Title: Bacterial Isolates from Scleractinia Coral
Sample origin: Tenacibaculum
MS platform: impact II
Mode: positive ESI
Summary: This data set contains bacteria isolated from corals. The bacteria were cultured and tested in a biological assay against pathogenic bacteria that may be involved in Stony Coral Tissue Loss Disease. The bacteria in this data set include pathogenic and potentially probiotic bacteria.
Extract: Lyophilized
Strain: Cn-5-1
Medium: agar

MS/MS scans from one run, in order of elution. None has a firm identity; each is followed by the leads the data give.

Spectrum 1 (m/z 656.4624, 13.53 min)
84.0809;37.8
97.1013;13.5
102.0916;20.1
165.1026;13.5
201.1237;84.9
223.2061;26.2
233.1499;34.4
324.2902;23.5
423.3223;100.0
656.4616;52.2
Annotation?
Likely formula C33H61N5O8 ([M+H]+, ion C33H62N5O8+). (p = 0.76).
Peak formulas, by exact mass: 84.0809 = C5H10N+; 97.1013 = C7H13+; 102.0916 = C5H12NO+; 223.2061 = C15H27O+; 233.1499 = C10H21N2O4+; 324.2902 = C20H38NO2+; 423.3223 = C24H43N2O4+; 656.4616 = precursor
Possible structures for C33H61N5O8 [M+H]+ (probability): CC(C)CCCCCCCCCC=CC(=O)N(O)CCCCCNC(=O)CCC(=O)N(O)CCCCCNC(=O)CCC(=O)NO 0.44; not listed 0.56

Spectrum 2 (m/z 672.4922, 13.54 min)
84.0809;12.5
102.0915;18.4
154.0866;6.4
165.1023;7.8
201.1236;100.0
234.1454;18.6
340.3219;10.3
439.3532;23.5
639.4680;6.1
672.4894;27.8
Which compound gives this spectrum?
Tentative composition C34H66N5O8+. (p = 0.83).
Peak formulas, by exact mass: 84.0809 = C5H10N+; 102.0915 = C5H12NO+; 154.0866 = C8H12NO2+; 234.1454 = C9H20N3O4+; 340.3219 = C21H42NO2+; 439.3532 = C25H47N2O4+; 672.4894 = precursor

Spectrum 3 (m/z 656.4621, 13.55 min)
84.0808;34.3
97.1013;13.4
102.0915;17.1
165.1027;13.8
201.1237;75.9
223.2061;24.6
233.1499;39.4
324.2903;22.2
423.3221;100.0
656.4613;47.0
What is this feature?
Likely formula C33H61N5O8 ([M+H]+, ion C33H62N5O8+). (p = 0.76).
Peak formulas, by exact mass: 84.0808 = C5H10N+; 97.1013 = C7H13+; 102.0915 = C5H12NO+; 223.2061 = C15H27O+; 233.1499 = C10H21N2O4+; 324.2903 = C20H38NO2+; 423.3221 = C24H43N2O4+; 656.4613 = precursor
Possible structures for C33H61N5O8 [M+H]+ (probability): CC(C)CCCCCCCCCC=CC(=O)N(O)CCCCCNC(=O)CCC(=O)N(O)CCCCCNC(=O)CCC(=O)NO 0.44; not listed 0.56

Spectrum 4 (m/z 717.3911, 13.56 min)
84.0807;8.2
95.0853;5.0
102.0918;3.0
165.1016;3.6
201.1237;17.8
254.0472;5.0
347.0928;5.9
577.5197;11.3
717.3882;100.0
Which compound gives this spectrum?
Low-mass fragments fit 102.0918 C5H12NO+, 95.0853 C7H11+, 84.0807 C5H10N+.

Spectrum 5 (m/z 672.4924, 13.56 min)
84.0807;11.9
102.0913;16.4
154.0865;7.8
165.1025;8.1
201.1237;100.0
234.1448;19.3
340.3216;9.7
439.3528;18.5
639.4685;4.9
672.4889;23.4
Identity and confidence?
Tentative composition C34H66N5O8+. (p = 0.83).
Peak formulas, by exact mass: 84.0807 = C5H10N+; 102.0913 = C5H12NO+; 154.0865 = C8H12NO2+; 234.1448 = C9H20N3O4+; 340.3216 = C21H42NO2+; 439.3528 = C25H47N2O4+; 672.4889 = precursor

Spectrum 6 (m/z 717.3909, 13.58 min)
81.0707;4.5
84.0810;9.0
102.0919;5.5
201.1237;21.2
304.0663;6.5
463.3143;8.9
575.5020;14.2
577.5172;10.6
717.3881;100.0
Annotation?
Low-mass fragments fit 102.0919 C5H12NO+, 84.0810 C5H10N+, 81.0707 C6H9+.

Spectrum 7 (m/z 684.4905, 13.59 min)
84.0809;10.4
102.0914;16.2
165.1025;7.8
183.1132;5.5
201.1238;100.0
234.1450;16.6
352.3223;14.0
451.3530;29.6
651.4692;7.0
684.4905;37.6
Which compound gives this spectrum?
Likely formula C35H65N5O8 ([M+H]+, ion C35H66N5O8+). (p = 0.73).
Peak formulas, by exact mass: 84.0809 = C5H10N+; 102.0914 = C5H12NO+; 183.1132 = C9H15N2O2+; 234.1450 = C9H20N3O4+; 352.3223 = C22H42NO2+; 451.3530 = C26H47N2O4+; 684.4905 = precursor

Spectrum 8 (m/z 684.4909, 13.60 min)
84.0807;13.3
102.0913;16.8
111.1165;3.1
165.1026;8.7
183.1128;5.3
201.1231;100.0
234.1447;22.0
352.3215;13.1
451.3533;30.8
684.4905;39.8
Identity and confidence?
Likely formula C35H65N5O8 ([M+H]+, ion C35H66N5O8+). (p = 0.73).
Peak formulas, by exact mass: 84.0807 = C5H10N+; 102.0913 = C5H12NO+; 183.1128 = C9H15N2O2+; 234.1447 = C9H20N3O4+; 352.3215 = C22H42NO2+; 451.3533 = C26H47N2O4+; 684.4905 = precursor

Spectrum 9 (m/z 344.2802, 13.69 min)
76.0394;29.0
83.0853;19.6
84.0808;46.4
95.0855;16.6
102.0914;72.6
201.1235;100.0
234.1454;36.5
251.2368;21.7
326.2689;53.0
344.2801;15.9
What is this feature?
Ion formula C19H38NO4+; adduct and structure open. Class: Carboxylic acids and derivatives. (p = 0.99).
Peak formulas, by exact mass: 76.0394 = C2H6NO2+; 83.0853 = C6H11+; 84.0808 = C5H10N+; 95.0855 = C7H11+; 102.0914 = C5H12NO+; 251.2368 = C17H31O+ loss of C2H7NO3; 326.2689 = C19H36NO3+ loss of H2O; 344.2801 = precursor

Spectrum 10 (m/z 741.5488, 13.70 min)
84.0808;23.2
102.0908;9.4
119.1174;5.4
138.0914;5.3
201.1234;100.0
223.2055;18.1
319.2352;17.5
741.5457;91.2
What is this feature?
Low-mass fragments fit 119.1174 C5H15N2O+, 84.0808 C5H10N+.

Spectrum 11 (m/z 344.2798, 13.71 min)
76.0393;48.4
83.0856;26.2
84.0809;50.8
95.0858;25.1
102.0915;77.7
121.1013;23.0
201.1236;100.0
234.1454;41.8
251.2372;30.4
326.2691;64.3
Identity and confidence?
Ion formula C19H38NO4+; adduct and structure open. Class: Carboxylic acids and derivatives. (p = 0.99).
Peak formulas, by exact mass: 76.0393 = C2H6NO2+; 83.0856 = C6H11+; 84.0809 = C5H10N+; 95.0858 = C7H11+; 102.0915 = C5H12NO+; 121.1013 = C9H13+; 251.2372 = C17H31O+ loss of C2H7NO3; 326.2691 = C19H36NO3+ loss of H2O

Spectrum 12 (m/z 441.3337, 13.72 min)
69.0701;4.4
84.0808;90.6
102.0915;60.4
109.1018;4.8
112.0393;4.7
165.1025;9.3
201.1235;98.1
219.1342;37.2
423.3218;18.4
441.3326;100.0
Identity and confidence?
Formula candidates: C24H45N2O5+ 0.64. Top candidate: [M+H]+ of C24H44N2O5. Assuming C24H45N2O5+: fragments: 423.3218 C24H43N2O4+, 219.1342 C9H19N2O4+, 112.0393 C5H6NO2+, 109.1018 C8H13+, 102.0915 C5H12NO+, 84.0808 C5H10N+, 69.0701 C5H9+. Losses from the precursor: H2O to 423.3218.

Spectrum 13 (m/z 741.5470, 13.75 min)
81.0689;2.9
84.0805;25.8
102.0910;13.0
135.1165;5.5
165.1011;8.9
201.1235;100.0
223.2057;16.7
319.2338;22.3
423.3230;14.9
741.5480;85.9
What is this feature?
Low-mass fragments fit 135.1165 C10H15+, 84.0805 C5H10N+.

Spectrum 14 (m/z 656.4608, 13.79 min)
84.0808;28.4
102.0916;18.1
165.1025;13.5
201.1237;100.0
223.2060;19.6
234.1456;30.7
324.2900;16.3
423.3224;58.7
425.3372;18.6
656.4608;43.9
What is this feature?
Likely formula C33H61N5O8 ([M+H]+, ion C33H62N5O8+). (p = 0.78).
Peak formulas, by exact mass: 84.0808 = C5H10N+; 102.0916 = C5H12NO+; 223.2060 = C15H27O+; 234.1456 = C9H20N3O4+; 324.2900 = C20H38NO2+; 423.3224 = C24H43N2O4+; 425.3372 = C24H45N2O4+; 656.4608 = precursor
Possible structures for C33H61N5O8 [M+H]+ (probability): CC(C)CCCCCCCCCC=CC(=O)N(O)CCCCCNC(=O)CCC(=O)N(O)CCCCCNC(=O)CCC(=O)NO 0.44; not listed 0.56

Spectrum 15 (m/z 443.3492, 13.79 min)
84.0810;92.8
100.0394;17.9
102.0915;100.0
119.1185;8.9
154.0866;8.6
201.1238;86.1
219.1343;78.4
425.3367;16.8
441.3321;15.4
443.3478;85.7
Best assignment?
Likely formula C24H46N2O5 ([M+H]+, ion C24H47N2O5+). (p = 0.72).
Peak formulas, by exact mass: 84.0810 = C5H10N+; 100.0394 = C4H6NO2+; 102.0915 = C5H12NO+; 119.1185 = C5H15N2O+; 154.0866 = C8H12NO2+; 219.1343 = C9H19N2O4+; 425.3367 = C24H45N2O4+ loss of H2O; 443.3478 = precursor
